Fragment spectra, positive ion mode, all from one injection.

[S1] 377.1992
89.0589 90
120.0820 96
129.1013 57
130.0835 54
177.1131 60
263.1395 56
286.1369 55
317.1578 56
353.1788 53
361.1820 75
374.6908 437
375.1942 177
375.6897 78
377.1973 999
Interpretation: Small ions: 120.0820 C8H10N+, 89.0589 C4H9O2+. Possible markers: 120.0820 (phenylalanine immonium), 89.0589 (polyethylene glycol unit). No formula scored well. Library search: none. RT 3.6 min.

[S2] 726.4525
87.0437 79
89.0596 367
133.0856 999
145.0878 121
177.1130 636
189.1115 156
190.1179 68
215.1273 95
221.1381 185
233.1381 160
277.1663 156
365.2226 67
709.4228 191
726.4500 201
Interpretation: Likely formula C31H64O17 ([M+NH4]+, ion C31H68NO17+). RT 3.6 min.
Ranked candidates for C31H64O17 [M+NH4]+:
OCCOCCOCCOCCOCCOCCOCCOCC(O)COCCOCCOCCOCCOCCOCCOCCO (in silico): 0.10
none of these: 0.90
Assigned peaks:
87.0437 C4H7O2+
89.0596 C4H9O2+
133.0856 C6H13O3+
177.1130 C8H17O4+
189.1115 C9H17O4+
215.1273 C11H19O4+
221.1381 C10H21O5+
233.1381 C11H21O5+
277.1663 C13H25O6+
709.4228 C31H65O17+ (NH3 lost)
726.4500 precursor

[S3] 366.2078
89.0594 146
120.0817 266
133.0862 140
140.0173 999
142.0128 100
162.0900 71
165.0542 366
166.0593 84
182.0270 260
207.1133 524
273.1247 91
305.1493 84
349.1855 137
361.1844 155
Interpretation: Small ions: 142.0128 C5H4NO4+, 120.0817 C8H10N+, 89.0594 C4H9O2+. Possible markers: 120.0817 (phenylalanine immonium). No formula scored well. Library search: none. RT 3.6 min.

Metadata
Organism or sample type: Homo sapiens
Instrument: maXis
Clinical group: Crohn's disease
Material: feces
Data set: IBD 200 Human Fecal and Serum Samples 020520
Keywords: human, fecal, IBD
Repository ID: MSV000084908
